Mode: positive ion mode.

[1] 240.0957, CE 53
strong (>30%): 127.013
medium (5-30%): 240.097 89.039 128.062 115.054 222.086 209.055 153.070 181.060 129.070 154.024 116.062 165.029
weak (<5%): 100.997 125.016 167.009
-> Ion formula C13H17ClNO+; adduct and structure open. The selected precursor is its M+2 isotope peak. RT 1672 s.

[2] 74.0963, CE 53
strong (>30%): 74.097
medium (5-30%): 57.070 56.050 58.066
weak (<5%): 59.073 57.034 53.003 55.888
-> Ion formula C4H12N+; adduct and structure open. Estimated probability 1.00. RT 1672 s.
Peak assignments: m/z 74.097 precursor | m/z 58.066 C3H8N+ loss of CH4 | m/z 57.070 C4H9+ loss of NH3
Chance of each structure: 30% Tetramethylammonium, C[N+](C)(C)C as [M]+ | 9% N,N-Dimethylethylamine, CCN(C)C as [M+H]+ | 61% other

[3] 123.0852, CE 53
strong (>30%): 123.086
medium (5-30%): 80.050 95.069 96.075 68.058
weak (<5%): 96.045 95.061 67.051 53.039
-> Neutral losses: HCN to 96.075. RT 1672 s.

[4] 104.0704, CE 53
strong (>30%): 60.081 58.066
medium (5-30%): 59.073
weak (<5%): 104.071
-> Likely formula C4H9NO2 ([M+H]+, ion C4H10NO2+). Estimated probability 0.74. The spectrum may be mixed. RT 1673 s.
Peak assignments: m/z 104.071 precursor | m/z 60.081 C3H10N+ loss of CO2 | m/z 58.066 C3H8N+ loss of CH2O2

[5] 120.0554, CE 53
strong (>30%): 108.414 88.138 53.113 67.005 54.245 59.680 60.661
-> Ion formula probably C6H6N3+. A better scan would help confirm this. Much of the strong signal is not assigned to this ion. RT 1673 s.

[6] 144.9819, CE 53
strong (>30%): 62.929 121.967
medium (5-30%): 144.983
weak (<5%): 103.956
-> Reads as inorganic or metal-containing ion. Estimated probability 0.80. RT 1676 s.

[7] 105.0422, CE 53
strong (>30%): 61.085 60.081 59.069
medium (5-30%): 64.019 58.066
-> Ion formula C4H6N2Na+; adduct and structure open. This ion alone may not settle the call. Much of the strong signal is not assigned to this ion. RT 1676 s.

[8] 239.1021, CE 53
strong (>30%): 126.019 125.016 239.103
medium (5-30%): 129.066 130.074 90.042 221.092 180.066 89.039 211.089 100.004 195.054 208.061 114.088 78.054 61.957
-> Ion formula C13H17ClNO+; adduct and structure open. The selected precursor is its M+1 isotope peak. RT 1676 s.

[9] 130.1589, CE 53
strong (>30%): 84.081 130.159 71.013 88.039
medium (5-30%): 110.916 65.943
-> Ion formula probably C8H20N+. Much of the strong signal is not assigned to this ion. The spectrum may be mixed. RT 1676 s.

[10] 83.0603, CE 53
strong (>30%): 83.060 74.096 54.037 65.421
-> Ion formula C4H7N2+; adduct and structure open. A better scan would help confirm this. Much of the strong signal is not assigned to this ion. RT 1679 s.

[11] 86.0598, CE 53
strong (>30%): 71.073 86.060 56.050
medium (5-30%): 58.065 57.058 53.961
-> Likely formula C4H7NO ([M+H]+, ion C4H8NO+). The spectrum may be mixed. RT 1679 s.

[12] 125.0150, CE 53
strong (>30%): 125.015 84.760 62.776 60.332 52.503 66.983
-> Ion formula C7H6Cl+; adduct and structure open. May be an in-source fragment. Much of the strong signal is not assigned to this ion. RT 1679 s.

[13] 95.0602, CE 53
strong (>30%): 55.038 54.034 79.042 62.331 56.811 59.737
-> Ion formula C5H7N2+; adduct and structure open. Much of the strong signal is not assigned to this ion. RT 1679 s.

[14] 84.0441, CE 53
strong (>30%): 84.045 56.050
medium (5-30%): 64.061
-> Likely formula C4H5NO ([M+H]+, ion C4H6NO+). Estimated probability 0.80. The spectrum may be mixed. RT 1680 s.
Peak assignments: m/z 84.045 precursor | m/z 56.050 C3H6N+ loss of CO

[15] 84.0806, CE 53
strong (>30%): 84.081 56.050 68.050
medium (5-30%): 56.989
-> Likely formula C5H9N ([M+H]+, ion C5H10N+). Estimated probability 0.71. The spectrum may be mixed. RT 1682 s.
Peak assignments: m/z 84.081 precursor | m/z 68.050 C4H6N+ loss of CH4 | m/z 56.050 C3H6N+ loss of C2H4
Chance of each structure for C5H9N [M+H]+: 37% Pentanenitrile, CCCCC#N | 8% 1,2,3,6-Tetrahydropyridine, C1=CCNCC1 | 5% 2-Methylbutyronitrile, CCC(C)C#N | 50% other

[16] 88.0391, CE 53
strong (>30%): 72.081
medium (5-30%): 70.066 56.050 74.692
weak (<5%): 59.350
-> Ion formula probably C3H6NO2+. Much of the strong signal is not assigned to this ion. The spectrum may be mixed. RT 1682 s.

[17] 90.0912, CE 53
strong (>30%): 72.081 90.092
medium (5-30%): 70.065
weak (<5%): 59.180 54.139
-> Tentatively Dimethylethanolamine, CN(C)CCO or a related isomer (C4H11NO, [M+H]+). Likely class: Organonitrogen compounds. Estimated probability 0.52. The spectrum may be mixed. RT 1682 s.
Peak assignments: m/z 90.092 precursor | m/z 72.081 C4H10N+ loss of H2O
Chance of each structure for C4H11NO [M+H]+: 45% Dimethylethanolamine, CN(C)CCO | 55% other

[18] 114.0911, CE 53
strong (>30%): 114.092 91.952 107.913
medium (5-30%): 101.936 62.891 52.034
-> Ion formula C6H12NO+; adduct and structure open. The spectrum may be mixed. RT 1683 s.

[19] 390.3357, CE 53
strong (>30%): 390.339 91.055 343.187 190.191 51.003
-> Ion formula probably C25H44NO2+. RT 1683 s.

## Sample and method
Sample origin: Rattus norvegicus
Instrument: Thermo Q Exactive Orbitrap
This injection: material: serum; treatment: fluoxetine; dose: 15 mg/kg/day; time: 3 weeks treatment; health: control (group housed); chromatography: HILIC; SeQuant ZIC-HILIC (150 x 2.1mm,5um)
Dataset: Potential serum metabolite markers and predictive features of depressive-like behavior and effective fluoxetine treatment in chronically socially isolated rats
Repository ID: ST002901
